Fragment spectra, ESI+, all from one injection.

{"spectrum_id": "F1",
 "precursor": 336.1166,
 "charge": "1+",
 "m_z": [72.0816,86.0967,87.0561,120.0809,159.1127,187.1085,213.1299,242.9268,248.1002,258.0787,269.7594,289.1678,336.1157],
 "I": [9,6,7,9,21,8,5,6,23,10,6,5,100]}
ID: Fragments with one fitting formula: 159.1127 C7H15N2O2+, 120.0809 C8H10N+, 86.0967 C5H12N+, 72.0816 C4H10N+. Retention time: 47 s.

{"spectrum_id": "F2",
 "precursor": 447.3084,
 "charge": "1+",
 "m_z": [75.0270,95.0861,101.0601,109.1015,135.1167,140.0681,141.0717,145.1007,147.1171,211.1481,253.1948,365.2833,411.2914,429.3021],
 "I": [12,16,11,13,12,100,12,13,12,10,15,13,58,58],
 "assignment": ["","C7H11+","C5H9O2+","C8H13+","C10H15+","","","C11H13+","C11H15+","C16H19+","C19H25+ (loss of C8H18O5)","C26H37O+ (loss of CH6O4)","C27H39O3+ (loss of 2 H2O)","C27H41O4+ (loss of H2O)"]}
ID: The ion is C27H43O5+. Retention time: 246 s.

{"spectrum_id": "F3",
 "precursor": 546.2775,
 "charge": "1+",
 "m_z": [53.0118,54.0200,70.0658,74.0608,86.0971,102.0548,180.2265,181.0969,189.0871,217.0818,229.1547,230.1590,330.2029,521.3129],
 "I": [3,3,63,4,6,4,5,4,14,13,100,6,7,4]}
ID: Fragments with one fitting formula: 86.0971 C5H12N+, 70.0658 C4H8N+. Retention time: 133 s.

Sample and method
Species: Rattus norvegicus
Instrument: Q Exactive
Study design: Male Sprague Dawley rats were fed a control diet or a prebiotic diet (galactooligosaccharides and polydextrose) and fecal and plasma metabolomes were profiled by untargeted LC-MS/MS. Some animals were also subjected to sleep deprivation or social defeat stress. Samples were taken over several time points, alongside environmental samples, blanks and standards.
This injection: time: time point 2; latitude and longitude as deposited: 42.06 N, 87.67 W; extract: methanol-water methanol-water (1:1); method: C18 reverse phase, positive mode, Q Exactive; treatment: prebiotic diet (GOS and polydextrose); material: feces; strain: Sprague Dawley
Dataset: ONR Primary - Stool and Plasma
